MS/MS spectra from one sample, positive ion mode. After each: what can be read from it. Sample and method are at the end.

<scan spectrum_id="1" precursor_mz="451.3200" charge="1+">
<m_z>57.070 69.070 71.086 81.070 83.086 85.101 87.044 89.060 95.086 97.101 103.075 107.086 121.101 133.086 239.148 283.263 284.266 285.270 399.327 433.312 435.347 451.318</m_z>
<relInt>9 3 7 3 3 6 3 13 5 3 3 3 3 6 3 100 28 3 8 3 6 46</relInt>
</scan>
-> Tentative composition C25H46NaO5+. What was isolated is the M+2 isotope of that ion. Confidence 0.58. Retention time: 5.3 min.

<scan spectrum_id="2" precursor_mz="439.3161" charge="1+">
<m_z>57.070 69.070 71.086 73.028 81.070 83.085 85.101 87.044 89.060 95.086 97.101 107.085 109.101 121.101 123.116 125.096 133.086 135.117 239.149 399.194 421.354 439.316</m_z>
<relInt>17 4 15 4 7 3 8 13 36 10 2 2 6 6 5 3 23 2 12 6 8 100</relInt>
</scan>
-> Tentative composition C27H44NaO3+. Another ion of the same compound would help confirm this. Confidence 0.58. Retention time: 5.3 min.
Peak formulas, by exact mass: 439.316 precursor; 135.117 C10H15+; 125.096 C8H13O+; 123.116 C9H15+; 121.101 C9H13+; 109.101 C8H13+; 107.085 C8H11+; 97.101 C7H13+; 95.086 C7H11+; 87.044 C4H7O2+; 85.101 C6H13+; 83.085 C6H11+; 81.070 C6H9+; 73.028 C3H5O2+; 71.086 C5H11+; 69.070 C5H9+; 57.070 C4H9+

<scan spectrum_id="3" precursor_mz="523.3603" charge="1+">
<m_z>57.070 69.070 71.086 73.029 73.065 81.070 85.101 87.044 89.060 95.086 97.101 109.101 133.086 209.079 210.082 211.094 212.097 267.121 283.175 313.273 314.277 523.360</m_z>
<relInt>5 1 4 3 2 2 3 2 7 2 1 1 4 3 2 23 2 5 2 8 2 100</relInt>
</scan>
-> Tentative composition C28H52NaO7+. Retention time: 5.3 min.
Peak formulas, by exact mass: 523.360 precursor; 313.273 C19H37O3+; 283.175 C12H27O7+; 267.121 C12H20NaO5+; 211.094 C9H16NaO4+; 209.079 C9H14NaO4+; 109.101 C8H13+; 97.101 C7H13+; 95.086 C7H11+; 87.044 C4H7O2+; 85.101 C6H13+; 81.070 C6H9+; 73.065 C4H9O+; 73.029 C3H5O2+; 71.086 C5H11+; 69.070 C5H9+; 57.070 C4H9+

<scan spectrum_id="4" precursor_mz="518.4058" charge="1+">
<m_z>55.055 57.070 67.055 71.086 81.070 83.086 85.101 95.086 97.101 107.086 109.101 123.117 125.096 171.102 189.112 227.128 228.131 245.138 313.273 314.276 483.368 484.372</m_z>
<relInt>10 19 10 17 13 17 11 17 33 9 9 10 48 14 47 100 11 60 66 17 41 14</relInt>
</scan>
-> Tentative composition C28H56NO7+. Retention time: 5.3 min.
Peak formulas, by exact mass: 483.368 C28H51O6+; 313.273 C19H37O3+; 245.138 C12H21O5+; 227.128 C12H19O4+; 189.112 C9H17O4+; 171.102 C9H15O3+; 125.096 C8H13O+; 123.117 C9H15+; 109.101 C8H13+; 107.086 C8H11+; 97.101 C7H13+; 95.086 C7H11+; 85.101 C6H13+; 83.086 C6H11+; 81.070 C6H9+; 71.086 C5H11+; 67.055 C5H7+; 57.070 C4H9+; 55.055 C4H7+

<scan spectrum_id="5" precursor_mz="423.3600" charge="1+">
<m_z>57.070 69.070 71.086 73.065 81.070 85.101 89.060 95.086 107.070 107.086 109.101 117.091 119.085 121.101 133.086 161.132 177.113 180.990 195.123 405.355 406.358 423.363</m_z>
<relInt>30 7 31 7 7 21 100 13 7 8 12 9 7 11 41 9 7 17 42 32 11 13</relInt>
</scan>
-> Tentative composition C30H47O+. Another ion of the same compound would help confirm this. Some main peaks are unassigned, so the spectrum may be mixed. Retention time: 5.3 min.

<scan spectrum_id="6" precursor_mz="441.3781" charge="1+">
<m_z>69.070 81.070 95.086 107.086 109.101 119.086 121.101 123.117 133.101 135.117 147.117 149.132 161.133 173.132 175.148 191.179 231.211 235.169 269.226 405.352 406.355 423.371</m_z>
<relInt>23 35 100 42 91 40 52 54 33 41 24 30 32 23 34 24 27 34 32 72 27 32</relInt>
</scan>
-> Low-mass fragments fit 173.132 C13H17+, 161.133 C12H17+, 149.132 C11H17+, 147.117 C11H15+, 135.117 C10H15+, 133.101 C10H13+, 123.117 C9H15+, 121.101 C9H13+, 119.086 C9H11+, 109.101 C8H13+, 107.086 C8H11+, 95.086 C7H11+, 81.070 C6H9+, 69.070 C5H9+. Retention time: 5.3 min.

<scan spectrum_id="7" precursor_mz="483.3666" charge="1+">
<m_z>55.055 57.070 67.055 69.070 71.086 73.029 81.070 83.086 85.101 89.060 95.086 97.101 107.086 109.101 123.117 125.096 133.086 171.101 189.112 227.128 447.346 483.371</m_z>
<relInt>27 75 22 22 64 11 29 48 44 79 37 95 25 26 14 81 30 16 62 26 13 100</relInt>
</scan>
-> Tentative composition C28H51O6+. Possibly formed in the source. Confidence 0.90. Retention time: 5.4 min.
Peak formulas, by exact mass: 483.371 precursor; 447.346 C28H47O4+; 227.128 C12H19O4+; 189.112 C9H17O4+; 171.101 C9H15O3+; 125.096 C8H13O+; 123.117 C9H15+; 109.101 C8H13+; 107.086 C8H11+; 97.101 C7H13+; 95.086 C7H11+; 85.101 C6H13+; 83.086 C6H11+; 81.070 C6H9+; 73.029 C3H5O2+; 71.086 C5H11+; 69.070 C5H9+; 67.055 C5H7+; 57.070 C4H9+; 55.055 C4H7+

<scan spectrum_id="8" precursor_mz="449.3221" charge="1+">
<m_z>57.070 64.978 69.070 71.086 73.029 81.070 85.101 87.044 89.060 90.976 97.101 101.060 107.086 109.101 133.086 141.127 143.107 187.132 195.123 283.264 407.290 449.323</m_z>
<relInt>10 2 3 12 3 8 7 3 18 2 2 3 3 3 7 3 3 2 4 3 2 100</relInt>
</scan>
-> Tentative composition C25H46NaO5+. Retention time: 5.4 min.
Peak formulas, by exact mass: 449.323 precursor; 283.264 C18H35O2+; 195.123 C8H19O5+; 187.132 C10H19O3+; 143.107 C8H15O2+; 141.127 C9H17O+; 109.101 C8H13+; 107.086 C8H11+; 101.060 C5H9O2+; 97.101 C7H13+; 87.044 C4H7O2+; 85.101 C6H13+; 81.070 C6H9+; 73.029 C3H5O2+; 71.086 C5H11+; 69.070 C5H9+; 57.070 C4H9+

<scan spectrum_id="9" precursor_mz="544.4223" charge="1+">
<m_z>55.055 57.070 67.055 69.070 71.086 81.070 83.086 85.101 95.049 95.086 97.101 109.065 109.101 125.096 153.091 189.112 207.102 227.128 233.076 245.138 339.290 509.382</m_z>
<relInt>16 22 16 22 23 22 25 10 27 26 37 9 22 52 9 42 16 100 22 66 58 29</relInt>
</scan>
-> Tentative composition C30H58NO7+. Retention time: 5.4 min.
Peak formulas, by exact mass: 509.382 C30H53O6+; 339.290 C21H39O3+; 245.138 C12H21O5+; 227.128 C12H19O4+; 207.102 C12H15O3+; 189.112 C9H17O4+; 153.091 C9H13O2+; 125.096 C8H13O+; 109.101 C8H13+; 109.065 C7H9O+; 97.101 C7H13+; 95.086 C7H11+; 95.049 C6H7O+; 85.101 C6H13+; 83.086 C6H11+; 81.070 C6H9+; 71.086 C5H11+; 69.070 C5H9+; 67.055 C5H7+; 57.070 C4H9+; 55.055 C4H7+

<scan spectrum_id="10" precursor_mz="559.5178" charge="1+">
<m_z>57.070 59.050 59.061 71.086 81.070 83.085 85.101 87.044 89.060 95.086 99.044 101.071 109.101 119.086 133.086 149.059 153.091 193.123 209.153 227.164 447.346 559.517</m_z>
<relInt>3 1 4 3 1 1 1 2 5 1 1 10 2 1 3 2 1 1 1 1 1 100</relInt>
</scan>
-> [M+Na]+ of C34H68N2O2; a weak lead is N-[2-(hexadecanoylamino)ethyl]hexadecanamide, CCCCCCCCCCCCCCCC(=O)NCCNC(=O)CCCCCCCCCCCCCCC or something close to it. Another ion of the same compound would help confirm this. Confidence 0.62. Retention time: 5.4 min.
Peak formulas, by exact mass: 559.517 precursor; 209.153 C13H21O2+; 193.123 C12H17O2+; 153.091 C9H13O2+; 119.086 C9H11+; 109.101 C8H13+; 101.071 C4H9N2O+; 99.044 C5H7O2+; 95.086 C7H11+; 87.044 C4H7O2+; 85.101 C6H13+; 83.085 C6H11+; 81.070 C6H9+; 71.086 C5H11+; 59.061 C2H7N2+; 59.050 C3H7O+; 57.070 C4H9+

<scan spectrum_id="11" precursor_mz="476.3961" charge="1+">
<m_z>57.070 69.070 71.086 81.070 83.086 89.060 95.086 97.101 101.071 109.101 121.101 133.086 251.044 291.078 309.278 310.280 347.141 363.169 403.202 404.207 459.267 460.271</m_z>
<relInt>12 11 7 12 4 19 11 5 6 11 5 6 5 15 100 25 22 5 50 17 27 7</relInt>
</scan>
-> Composition C26H54NO6+; not identified further. Some main peaks are unassigned, so the spectrum may be mixed. Retention time: 5.4 min.

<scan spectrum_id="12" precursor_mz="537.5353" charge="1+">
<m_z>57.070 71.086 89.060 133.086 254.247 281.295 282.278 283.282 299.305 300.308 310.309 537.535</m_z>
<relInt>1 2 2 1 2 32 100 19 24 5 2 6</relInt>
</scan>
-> [M+H]+ of C34H68N2O2; a weak lead is N-[2-(hexadecanoylamino)ethyl]hexadecanamide, CCCCCCCCCCCCCCCC(=O)NCCNC(=O)CCCCCCCCCCCCCCC or something close to it. Likely class: Fatty Acyls. Confidence 0.68. Retention time: 5.4 min.
Peak formulas, by exact mass: 537.535 precursor; 299.305 C18H39N2O+; 282.278 C18H36NO+; 281.295 C18H37N2+
Candidates for C34H68N2O2 [M+H]+, with the chance of each: N-[2-(hexadecanoylamino)ethyl]hexadecanamide, CCCCCCCCCCCCCCCC(=O)NCCNC(=O)CCCCCCCCCCCCCCC 0.68; other 0.32

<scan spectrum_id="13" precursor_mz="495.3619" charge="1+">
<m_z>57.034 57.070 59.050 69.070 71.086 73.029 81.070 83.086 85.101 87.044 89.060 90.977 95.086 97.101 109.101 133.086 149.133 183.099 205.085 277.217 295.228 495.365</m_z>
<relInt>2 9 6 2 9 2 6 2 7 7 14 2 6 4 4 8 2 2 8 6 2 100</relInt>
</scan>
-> Tentative composition C27H52NaO6+. Another ion of the same compound would help confirm this. Confidence 0.54. Retention time: 5.4 min.
Peak formulas, by exact mass: 495.365 precursor; 295.228 C18H31O3+; 183.099 C8H16NaO3+; 149.133 C11H17+; 109.101 C8H13+; 97.101 C7H13+; 95.086 C7H11+; 87.044 C4H7O2+; 85.101 C6H13+; 83.086 C6H11+; 81.070 C6H9+; 73.029 C3H5O2+; 71.086 C5H11+; 69.070 C5H9+; 59.050 C3H7O+; 57.070 C4H9+; 57.034 C3H5O+

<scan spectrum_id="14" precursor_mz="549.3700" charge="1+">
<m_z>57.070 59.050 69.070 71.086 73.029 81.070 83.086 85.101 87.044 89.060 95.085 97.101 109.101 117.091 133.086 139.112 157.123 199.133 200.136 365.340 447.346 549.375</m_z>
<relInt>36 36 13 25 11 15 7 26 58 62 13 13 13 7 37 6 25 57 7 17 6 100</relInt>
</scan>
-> Low-mass fragments fit 109.101 C8H13+, 97.101 C7H13+, 95.085 C7H11+, 89.060 C4H9O2+, 87.044 C4H7O2+, 85.101 C6H13+, 83.086 C6H11+, 81.070 C6H9+, 73.029 C3H5O2+, 71.086 C5H11+, 69.070 C5H9+, 59.050 C3H7O+, 57.070 C4H9+. Retention time: 5.4 min.

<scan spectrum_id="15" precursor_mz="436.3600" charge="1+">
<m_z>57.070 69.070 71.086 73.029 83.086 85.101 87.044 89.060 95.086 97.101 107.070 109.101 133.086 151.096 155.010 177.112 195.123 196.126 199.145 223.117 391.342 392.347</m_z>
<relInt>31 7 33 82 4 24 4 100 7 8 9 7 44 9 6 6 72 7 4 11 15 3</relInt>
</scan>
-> Ion C23H50NO6+, likely [M+NH4]+ of C23H46O6; structure open. Likely class: Carboxylic acids and derivatives. Confidence 0.89. Retention time: 5.4 min.
Peak formulas, by exact mass: 391.342 C22H47O5+; 223.117 C9H19O6+; 195.123 C8H19O5+; 151.096 C6H15O4+; 109.101 C8H13+; 107.070 C4H11O3+; 97.101 C7H13+; 95.086 C7H11+; 85.101 C6H13+; 73.029 C3H5O2+; 71.086 C5H11+; 69.070 C5H9+; 57.070 C4H9+
Candidates for C23H46O6 [M+NH4]+, with the chance of each: CCCCCCCCCCCCCCOCCOCCOCCOCCOC=O (in silico) 0.21; other 0.79

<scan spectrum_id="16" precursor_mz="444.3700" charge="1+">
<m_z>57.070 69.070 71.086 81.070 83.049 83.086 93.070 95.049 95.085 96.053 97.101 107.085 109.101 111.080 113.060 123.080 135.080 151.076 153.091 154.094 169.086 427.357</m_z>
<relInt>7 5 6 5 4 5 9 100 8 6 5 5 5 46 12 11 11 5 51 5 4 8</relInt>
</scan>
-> Tentative composition C25H50NO5+. Confidence 0.69. Retention time: 5.4 min.
Peak formulas, by exact mass: 169.086 C9H13O3+; 153.091 C9H13O2+; 151.076 C9H11O2+; 135.080 C9H11O+; 123.080 C8H11O+; 113.060 C6H9O2+; 111.080 C7H11O+; 109.101 C8H13+; 107.085 C8H11+; 97.101 C7H13+; 95.085 C7H11+; 95.049 C6H7O+; 93.070 C7H9+; 83.086 C6H11+; 83.049 C5H7O+; 81.070 C6H9+; 71.086 C5H11+; 69.070 C5H9+; 57.070 C4H9+

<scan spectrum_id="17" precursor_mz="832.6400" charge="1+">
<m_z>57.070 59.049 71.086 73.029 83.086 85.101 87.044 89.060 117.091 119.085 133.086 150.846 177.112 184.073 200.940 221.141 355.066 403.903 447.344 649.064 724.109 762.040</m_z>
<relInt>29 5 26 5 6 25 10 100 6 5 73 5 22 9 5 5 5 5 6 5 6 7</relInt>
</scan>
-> Ion C42H90NO14+, likely [M+NH4]+ of C42H86O14; structure open. Likely class: Organooxygen compounds. Confidence 0.84. Retention time: 5.4 min.
Peak formulas, by exact mass: 447.344 C28H47O4+; 177.112 C8H17O4+; 133.086 C6H13O3+; 119.085 C9H11+; 117.091 C6H13O2+; 89.060 C4H9O2+; 87.044 C4H7O2+; 85.101 C6H13+; 83.086 C6H11+; 73.029 C3H5O2+; 71.086 C5H11+; 59.049 C3H7O+; 57.070 C4H9+
Candidates for C42H86O14 [M+NH4]+, with the chance of each: CCCCCCCCCCCCCCCCOCCOCCOCCOCCOCCOCCOCCOCCOCCOCCOCCOCCOCCO 0.46; other 0.54

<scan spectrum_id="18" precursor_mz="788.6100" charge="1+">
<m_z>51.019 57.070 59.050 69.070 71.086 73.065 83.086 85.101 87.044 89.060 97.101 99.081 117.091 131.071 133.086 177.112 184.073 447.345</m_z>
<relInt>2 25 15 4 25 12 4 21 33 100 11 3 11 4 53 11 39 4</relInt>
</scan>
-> Low-mass fragments fit 97.101 C7H13+, 89.060 C4H9O2+, 87.044 C4H7O2+, 85.101 C6H13+, 71.086 C5H11+, 59.050 C3H7O+, 57.070 C4H9+. Retention time: 5.4 min.

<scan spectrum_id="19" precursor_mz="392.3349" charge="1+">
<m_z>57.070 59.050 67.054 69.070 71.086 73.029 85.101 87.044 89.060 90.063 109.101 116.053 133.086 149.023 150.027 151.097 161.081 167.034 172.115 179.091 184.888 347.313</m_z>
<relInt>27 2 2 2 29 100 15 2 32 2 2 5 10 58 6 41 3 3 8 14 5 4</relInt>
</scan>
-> Ion C21H46NO5+, likely [M+NH4]+ of C21H42O5; structure open. Confidence 0.75. Retention time: 5.4 min.
Peak formulas, by exact mass: 347.313 C20H43O4+; 179.091 C7H15O5+; 151.097 C6H15O4+; 85.101 C6H13+; 73.029 C3H5O2+; 71.086 C5H11+; 57.070 C4H9+
Candidates for C21H42O5 [M+NH4]+, with the chance of each: CCCCCCCCCCCCCCOCCOCCOCCOC=O (in silico) 0.17; other 0.83

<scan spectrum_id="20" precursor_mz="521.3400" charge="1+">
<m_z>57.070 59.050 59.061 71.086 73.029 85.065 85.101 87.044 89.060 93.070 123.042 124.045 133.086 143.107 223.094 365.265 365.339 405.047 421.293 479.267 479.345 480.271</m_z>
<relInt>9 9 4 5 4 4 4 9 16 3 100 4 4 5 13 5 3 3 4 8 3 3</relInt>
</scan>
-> Low-mass fragments fit 89.060 C4H9O2+, 87.044 C4H7O2+, 59.050 C3H7O+, 57.070 C4H9+. Retention time: 5.4 min.

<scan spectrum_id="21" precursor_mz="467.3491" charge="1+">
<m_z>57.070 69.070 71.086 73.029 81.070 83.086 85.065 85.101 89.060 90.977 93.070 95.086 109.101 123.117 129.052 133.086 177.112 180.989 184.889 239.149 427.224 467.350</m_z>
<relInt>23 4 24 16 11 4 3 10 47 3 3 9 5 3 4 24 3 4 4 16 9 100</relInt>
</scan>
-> Ion C29H48NaO3+, likely [M+Na]+ of C29H48O3; structure open. Likely class: Steroids and steroid derivatives. Another ion of the same compound would help confirm this. Confidence 0.85. Retention time: 5.4 min.
Peak formulas, by exact mass: 467.350 precursor; 129.052 C4H10NaO3+; 123.117 C9H15+; 109.101 C8H13+; 95.086 C7H11+; 93.070 C7H9+; 85.101 C6H13+; 85.065 C5H9O+; 83.086 C6H11+; 81.070 C6H9+; 73.029 C3H5O2+; 71.086 C5H11+; 69.070 C5H9+; 57.070 C4H9+

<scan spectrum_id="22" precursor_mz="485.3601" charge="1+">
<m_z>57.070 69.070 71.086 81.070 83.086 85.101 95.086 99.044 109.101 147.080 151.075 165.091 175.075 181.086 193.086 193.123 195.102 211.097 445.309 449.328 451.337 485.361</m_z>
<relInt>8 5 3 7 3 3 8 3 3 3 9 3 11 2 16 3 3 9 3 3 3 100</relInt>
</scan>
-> Tentative composition C31H49O4+. A better scan would help confirm this. Confidence 0.59. Retention time: 5.5 min.
Peak formulas, by exact mass: 485.361 precursor; 211.097 C11H15O4+; 195.102 C11H15O3+; 193.123 C12H17O2+; 193.086 C11H13O3+; 181.086 C10H13O3+; 175.075 C11H11O2+; 165.091 C10H13O2+; 151.075 C9H11O2+; 147.080 C10H11O+; 109.101 C8H13+; 99.044 C5H7O2+; 95.086 C7H11+; 85.101 C6H13+; 83.086 C6H11+; 81.070 C6H9+; 71.086 C5H11+; 69.070 C5H9+; 57.070 C4H9+

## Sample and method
Organism or sample type: Homo sapiens
MS platform: Q Exactive
This injection: time: day 2; extract: ethanol-water (9:1); material: oral cavity swab; method: C18 reverse phase, positive ESI, Q Exactive
Keywords: SEED, untargeted metabolomics, fecal
